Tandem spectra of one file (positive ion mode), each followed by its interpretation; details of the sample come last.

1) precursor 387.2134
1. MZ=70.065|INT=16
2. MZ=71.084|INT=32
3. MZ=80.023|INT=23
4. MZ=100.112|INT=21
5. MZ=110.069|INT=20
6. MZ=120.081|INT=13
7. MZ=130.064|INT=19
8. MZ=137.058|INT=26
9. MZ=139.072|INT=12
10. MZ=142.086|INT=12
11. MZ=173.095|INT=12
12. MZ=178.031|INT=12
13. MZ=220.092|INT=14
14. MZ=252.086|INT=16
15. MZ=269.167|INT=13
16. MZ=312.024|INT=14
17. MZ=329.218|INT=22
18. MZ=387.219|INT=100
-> Fragments with one fitting formula: 120.081 C8H10N+, 100.112 C6H14N+, 80.023 C3H2N3+, 71.084 C5H11+, 70.065 C4H8N+. Possible markers: 120.081 (phenylalanine immonium), 70.065 (proline immonium). Formula: undetermined. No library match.

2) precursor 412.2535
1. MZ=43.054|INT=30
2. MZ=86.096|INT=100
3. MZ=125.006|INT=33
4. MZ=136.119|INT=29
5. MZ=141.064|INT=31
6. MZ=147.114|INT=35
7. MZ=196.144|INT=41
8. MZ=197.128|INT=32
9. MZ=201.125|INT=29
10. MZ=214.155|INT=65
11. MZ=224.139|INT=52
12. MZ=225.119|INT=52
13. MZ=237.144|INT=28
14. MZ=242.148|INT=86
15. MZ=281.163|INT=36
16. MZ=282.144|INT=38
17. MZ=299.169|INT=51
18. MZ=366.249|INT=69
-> Mass differences fit CH2O2 to 366.249. Fragments with one fitting formula: 86.096 C5H12N+, 43.054 C3H7+. Possible markers: 86.096 (leucine or isoleucine immonium). Formula: undetermined. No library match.

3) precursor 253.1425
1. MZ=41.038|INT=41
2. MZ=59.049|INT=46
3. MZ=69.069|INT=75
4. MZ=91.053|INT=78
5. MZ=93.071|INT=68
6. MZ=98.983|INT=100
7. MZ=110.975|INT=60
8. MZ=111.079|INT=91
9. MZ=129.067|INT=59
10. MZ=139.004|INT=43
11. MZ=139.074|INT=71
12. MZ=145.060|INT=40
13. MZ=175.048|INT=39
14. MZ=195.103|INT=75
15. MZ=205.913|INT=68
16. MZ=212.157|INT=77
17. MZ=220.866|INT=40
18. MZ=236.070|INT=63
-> Tentative composition C14H21O4+. Much of the strong signal is not assigned to this ion.

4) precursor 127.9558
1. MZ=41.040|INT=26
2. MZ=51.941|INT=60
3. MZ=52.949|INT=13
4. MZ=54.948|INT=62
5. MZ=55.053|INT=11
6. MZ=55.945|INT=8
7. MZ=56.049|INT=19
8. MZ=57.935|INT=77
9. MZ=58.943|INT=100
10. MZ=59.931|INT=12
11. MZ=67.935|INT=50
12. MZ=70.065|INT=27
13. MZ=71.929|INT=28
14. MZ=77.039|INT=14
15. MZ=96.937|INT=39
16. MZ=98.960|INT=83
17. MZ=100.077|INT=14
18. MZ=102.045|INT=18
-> Likely inorganic or metal-containing ion.

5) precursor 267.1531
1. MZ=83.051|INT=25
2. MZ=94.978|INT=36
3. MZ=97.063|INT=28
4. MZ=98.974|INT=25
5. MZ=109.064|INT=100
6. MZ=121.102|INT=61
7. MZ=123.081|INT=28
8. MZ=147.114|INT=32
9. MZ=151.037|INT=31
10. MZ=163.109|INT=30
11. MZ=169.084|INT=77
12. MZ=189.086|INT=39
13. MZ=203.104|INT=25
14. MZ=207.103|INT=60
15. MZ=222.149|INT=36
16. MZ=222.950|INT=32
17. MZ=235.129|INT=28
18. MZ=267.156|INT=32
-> Fragments with one fitting formula: 123.081 C8H11O+. Formula: undetermined. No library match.

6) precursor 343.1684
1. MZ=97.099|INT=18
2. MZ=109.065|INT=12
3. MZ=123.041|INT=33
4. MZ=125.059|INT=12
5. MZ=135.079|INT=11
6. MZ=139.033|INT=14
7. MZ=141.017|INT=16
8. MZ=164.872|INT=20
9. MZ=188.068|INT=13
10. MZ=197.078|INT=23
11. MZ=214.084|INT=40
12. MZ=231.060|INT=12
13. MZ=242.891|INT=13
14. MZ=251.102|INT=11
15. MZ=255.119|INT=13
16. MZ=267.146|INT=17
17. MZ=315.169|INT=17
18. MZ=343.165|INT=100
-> Formula: undetermined. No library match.

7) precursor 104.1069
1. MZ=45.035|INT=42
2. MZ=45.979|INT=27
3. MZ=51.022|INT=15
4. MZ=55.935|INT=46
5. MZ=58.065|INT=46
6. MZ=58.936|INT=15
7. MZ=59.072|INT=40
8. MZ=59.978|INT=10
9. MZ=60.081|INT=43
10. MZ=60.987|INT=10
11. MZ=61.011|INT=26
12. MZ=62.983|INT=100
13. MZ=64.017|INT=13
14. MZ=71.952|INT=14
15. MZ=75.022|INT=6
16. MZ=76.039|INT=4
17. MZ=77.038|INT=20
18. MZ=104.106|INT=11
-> Composition C5H14NO+; not identified further. Much of the strong signal is not assigned to this ion.

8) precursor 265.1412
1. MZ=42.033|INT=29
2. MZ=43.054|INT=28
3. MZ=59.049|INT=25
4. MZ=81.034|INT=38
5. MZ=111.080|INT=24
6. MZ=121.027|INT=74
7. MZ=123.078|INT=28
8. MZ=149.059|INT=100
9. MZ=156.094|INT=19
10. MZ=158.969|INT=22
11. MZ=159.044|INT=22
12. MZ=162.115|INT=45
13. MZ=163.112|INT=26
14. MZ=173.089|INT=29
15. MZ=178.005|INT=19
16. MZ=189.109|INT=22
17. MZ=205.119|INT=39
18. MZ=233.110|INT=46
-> Mass differences fit C2H4O2 to 205.119. Fragments with one fitting formula: 81.034 C5H5O+, 59.049 C3H7O+, 43.054 C3H7+, 42.033 C2H4N+. Formula: undetermined. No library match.

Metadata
Sample origin: Homo sapiens
Instrument: 6545 Q-TOF LC/MS
Project: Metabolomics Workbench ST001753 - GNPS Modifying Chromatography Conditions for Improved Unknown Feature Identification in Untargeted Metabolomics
Keywords: GNPS
